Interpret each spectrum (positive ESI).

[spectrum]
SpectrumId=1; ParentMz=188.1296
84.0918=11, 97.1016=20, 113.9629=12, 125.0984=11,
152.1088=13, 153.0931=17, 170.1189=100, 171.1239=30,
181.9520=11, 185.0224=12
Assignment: Ion formula probably C9H18NO3+. RT 2.2 min.

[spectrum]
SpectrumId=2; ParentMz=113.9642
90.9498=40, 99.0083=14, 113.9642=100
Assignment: Likely inorganic or metal-containing ion. A better scan would help confirm this. Estimated probability 0.69. RT 2.3 min.

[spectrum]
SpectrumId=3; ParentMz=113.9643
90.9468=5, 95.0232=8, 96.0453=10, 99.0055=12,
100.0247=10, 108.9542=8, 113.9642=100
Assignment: Likely inorganic or metal-containing ion. A better scan would help confirm this. Estimated probability 0.63. RT 2.3 min.

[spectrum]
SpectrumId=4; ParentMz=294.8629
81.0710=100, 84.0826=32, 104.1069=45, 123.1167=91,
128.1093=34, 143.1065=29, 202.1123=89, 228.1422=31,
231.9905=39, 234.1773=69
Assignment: By mass alone: 81.0710 C6H9+. RT 2.4 min.

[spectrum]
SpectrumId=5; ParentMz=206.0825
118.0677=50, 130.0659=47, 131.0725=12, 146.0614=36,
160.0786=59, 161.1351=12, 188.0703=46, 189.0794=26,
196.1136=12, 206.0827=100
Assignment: Composition C11H12NO3+; not identified further. RT 2.4 min.

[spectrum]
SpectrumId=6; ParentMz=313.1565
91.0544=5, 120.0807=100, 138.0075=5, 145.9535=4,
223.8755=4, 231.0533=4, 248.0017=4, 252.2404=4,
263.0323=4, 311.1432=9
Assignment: [M+H]+ of C18H20N2O3; a weak lead is Phe-Phe, NC(Cc1ccccc1)C(=O)NC(Cc1ccccc1)C(=O)O or something close to it. Estimated probability 0.58. RT 2.5 min.
Chance of each structure for C18H20N2O3 [M+H]+: 0.58 Phe-Phe, NC(Cc1ccccc1)C(=O)NC(Cc1ccccc1)C(=O)O | 0.42 not listed
Peak formulas, by exact mass: 91.0544 C7H7+ | 120.0807 C8H10N+

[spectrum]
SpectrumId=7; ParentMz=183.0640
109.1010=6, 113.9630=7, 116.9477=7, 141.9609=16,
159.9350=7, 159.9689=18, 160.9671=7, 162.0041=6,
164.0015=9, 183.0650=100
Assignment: Likely inorganic or metal-containing ion. A better scan would help confirm this. Estimated probability 0.75. RT 2.5 min.

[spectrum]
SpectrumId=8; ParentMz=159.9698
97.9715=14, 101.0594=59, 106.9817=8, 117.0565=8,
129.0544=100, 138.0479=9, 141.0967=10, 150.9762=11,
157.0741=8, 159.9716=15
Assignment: Ion formula probably C4H2NO4S+. A better scan would help confirm this. Some main peaks are unassigned, so the spectrum may be mixed. RT 2.5 min.

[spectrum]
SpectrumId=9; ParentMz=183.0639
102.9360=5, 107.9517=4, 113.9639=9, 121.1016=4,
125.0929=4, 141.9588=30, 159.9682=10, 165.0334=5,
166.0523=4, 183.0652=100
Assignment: Likely inorganic or metal-containing ion. A better scan would help confirm this. Estimated probability 0.74. RT 2.5 min.

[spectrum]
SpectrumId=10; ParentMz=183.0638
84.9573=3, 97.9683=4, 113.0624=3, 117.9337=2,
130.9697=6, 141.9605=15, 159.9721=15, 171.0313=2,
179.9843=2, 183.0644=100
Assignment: Likely inorganic or metal-containing ion. A better scan would help confirm this. Estimated probability 0.73. RT 2.5 min.

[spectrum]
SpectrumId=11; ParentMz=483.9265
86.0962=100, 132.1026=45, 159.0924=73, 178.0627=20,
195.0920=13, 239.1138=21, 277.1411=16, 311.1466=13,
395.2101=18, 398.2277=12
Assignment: By mass alone: 159.0924 C10H11N2+, 86.0962 C5H12N+. RT 2.6 min.

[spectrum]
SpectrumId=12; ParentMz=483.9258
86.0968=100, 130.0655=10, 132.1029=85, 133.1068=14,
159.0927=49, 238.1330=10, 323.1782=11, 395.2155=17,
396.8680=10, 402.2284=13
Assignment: By mass alone: 159.0927 C10H11N2+, 132.1029 C6H14NO2+, 130.0655 C9H8N+, 86.0968 C5H12N+. RT 2.6 min.

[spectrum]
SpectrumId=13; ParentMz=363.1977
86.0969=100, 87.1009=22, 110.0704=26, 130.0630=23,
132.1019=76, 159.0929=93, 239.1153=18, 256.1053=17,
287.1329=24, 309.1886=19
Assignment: By mass alone: 86.0969 C5H12N+. RT 2.6 min.

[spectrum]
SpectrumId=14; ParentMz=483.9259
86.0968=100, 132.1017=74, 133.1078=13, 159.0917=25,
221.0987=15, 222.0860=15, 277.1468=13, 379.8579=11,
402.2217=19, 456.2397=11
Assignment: By mass alone: 159.0917 C10H11N2+, 86.0968 C5H12N+. RT 2.6 min.

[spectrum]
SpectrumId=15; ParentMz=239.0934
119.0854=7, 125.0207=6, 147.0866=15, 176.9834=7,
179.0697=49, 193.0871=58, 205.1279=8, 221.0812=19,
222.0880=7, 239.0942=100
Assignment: Composition C12H15O5+; not identified further. A better scan would help confirm this. RT 2.6 min.

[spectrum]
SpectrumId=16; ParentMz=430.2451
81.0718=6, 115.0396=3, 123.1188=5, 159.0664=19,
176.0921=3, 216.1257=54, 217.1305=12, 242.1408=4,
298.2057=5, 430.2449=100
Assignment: Composition C21H36NO8+; not identified further. A better scan would help confirm this. RT 2.7 min.

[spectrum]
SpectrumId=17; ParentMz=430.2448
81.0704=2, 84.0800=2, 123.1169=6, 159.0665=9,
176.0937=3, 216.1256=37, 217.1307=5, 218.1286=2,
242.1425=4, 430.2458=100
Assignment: Ion formula probably C21H36NO8+. A better scan would help confirm this. RT 2.7 min.

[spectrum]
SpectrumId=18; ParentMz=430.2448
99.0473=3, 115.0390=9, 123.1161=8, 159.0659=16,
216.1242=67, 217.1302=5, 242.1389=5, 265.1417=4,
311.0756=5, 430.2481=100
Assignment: [M+H]+ of C21H35NO8, probably COC(=O)CCC(=O)OCCN1C(C)(C)CC(OC(=O)CCC(=O)OC)CC1(C)C. A better scan would help confirm this. Estimated probability 0.73. RT 2.7 min.
Chance of each structure for C21H35NO8 [M+H]+: 0.73 COC(=O)CCC(=O)OCCN1C(C)(C)CC(OC(=O)CCC(=O)OC)CC1(C)C | 0.27 not listed
Peak formulas, by exact mass: 115.0390 C5H7O3+ | 159.0659 C7H11O4+ | 216.1242 C10H18NO4+ | 242.1389 C12H20NO4+ | 430.2481 precursor

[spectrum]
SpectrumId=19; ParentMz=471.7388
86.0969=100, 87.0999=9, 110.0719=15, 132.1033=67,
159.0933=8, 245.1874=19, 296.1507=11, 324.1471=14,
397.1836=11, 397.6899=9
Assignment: By mass alone: 132.1033 C6H14NO2+, 86.0969 C5H12N+. RT 2.7 min.

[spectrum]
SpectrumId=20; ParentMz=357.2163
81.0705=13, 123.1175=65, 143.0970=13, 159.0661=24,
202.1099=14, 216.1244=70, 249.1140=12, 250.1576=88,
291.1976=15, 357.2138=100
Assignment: By mass alone: 123.1175 C9H15+, 81.0705 C6H9+. RT 2.8 min.

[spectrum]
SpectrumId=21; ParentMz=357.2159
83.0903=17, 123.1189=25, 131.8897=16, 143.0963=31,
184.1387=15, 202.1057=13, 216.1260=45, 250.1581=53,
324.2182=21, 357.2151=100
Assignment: Unknown. RT 2.8 min.

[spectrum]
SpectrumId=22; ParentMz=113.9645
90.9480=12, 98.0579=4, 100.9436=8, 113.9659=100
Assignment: Reads as iron adduct ion (FeC2H4NO+). A better scan would help confirm this. Estimated probability 0.94. RT 2.8 min.

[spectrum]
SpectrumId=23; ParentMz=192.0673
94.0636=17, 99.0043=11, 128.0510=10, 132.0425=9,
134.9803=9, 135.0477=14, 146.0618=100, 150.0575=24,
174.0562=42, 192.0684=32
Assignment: Composition C10H10NO3+; not identified further. A better scan would help confirm this. RT 2.9 min.

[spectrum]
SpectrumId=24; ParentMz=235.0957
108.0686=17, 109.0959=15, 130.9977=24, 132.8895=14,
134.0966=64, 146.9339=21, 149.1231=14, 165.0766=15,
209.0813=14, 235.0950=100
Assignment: Unassigned. RT 2.9 min.

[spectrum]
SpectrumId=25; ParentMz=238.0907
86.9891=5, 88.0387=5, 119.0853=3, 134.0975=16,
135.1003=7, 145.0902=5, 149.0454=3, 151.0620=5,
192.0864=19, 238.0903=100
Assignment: Ion formula probably C12H16NO2S+. RT 2.9 min.

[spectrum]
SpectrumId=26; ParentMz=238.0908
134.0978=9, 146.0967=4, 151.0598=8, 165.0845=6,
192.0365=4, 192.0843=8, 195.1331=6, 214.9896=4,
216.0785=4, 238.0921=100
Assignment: Composition C12H16NO2S+; not identified further. A better scan would help confirm this. RT 2.9 min.

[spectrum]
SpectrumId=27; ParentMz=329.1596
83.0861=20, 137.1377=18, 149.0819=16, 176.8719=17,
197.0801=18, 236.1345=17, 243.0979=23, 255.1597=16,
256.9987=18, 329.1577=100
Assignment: Losses from the precursor: C2H2O3 to 255.1597. By mass alone: 83.0861 C6H11+. RT 3.0 min.

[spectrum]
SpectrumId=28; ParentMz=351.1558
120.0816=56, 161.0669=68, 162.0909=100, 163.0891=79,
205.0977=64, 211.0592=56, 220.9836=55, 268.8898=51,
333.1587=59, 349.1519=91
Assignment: Losses from the precursor: C6H10O4 to 205.0977. By mass alone: 120.0816 C8H10N+. RT 3.0 min.

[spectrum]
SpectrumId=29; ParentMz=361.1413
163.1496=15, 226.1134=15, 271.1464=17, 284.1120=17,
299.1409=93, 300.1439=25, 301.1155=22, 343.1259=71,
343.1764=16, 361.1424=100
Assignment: Ion formula probably C18H21N2O6+. A better scan would help confirm this. RT 3.0 min.

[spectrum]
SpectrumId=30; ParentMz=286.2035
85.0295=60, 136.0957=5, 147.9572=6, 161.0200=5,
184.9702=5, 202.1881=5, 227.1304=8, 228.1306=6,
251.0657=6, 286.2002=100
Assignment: Losses from the precursor: C3H9N to 227.1304. By mass alone: 85.0295 C4H5O2+. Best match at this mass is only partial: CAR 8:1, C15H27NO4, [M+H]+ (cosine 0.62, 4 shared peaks). RT 3.0 min.

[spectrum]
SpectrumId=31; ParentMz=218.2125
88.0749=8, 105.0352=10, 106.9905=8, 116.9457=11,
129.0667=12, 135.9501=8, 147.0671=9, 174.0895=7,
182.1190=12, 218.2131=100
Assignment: Ion formula probably C12H28NO2+. A better scan would help confirm this. RT 3.1 min.

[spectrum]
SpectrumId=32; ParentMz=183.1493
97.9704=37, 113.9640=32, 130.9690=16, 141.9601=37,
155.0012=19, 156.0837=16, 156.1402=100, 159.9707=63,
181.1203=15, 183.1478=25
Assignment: Composition C10H19N2O+; not identified further. A better scan would help confirm this. Some main peaks are unassigned, so the spectrum may be mixed. RT 3.1 min.

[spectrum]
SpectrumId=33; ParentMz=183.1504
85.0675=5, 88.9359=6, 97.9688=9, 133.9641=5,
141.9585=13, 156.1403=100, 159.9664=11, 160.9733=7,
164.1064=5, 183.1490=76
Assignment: Composition C10H19N2O+; not identified further. A better scan would help confirm this. Some main peaks are unassigned, so the spectrum may be mixed. RT 3.1 min.

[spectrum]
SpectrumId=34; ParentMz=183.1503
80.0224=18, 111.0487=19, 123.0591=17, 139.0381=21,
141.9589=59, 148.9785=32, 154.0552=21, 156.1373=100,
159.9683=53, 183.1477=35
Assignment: Composition C10H19N2O+; not identified further. A better scan would help confirm this. Some main peaks are unassigned, so the spectrum may be mixed. RT 3.1 min.

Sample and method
Source: Homo sapiens
MS platform: maXis 4G
Preparation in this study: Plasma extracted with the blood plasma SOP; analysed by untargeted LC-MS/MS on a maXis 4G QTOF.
Material: blood plasma
Clinical group: healthy
Study: Nobel twin study blood plasma
MassIVE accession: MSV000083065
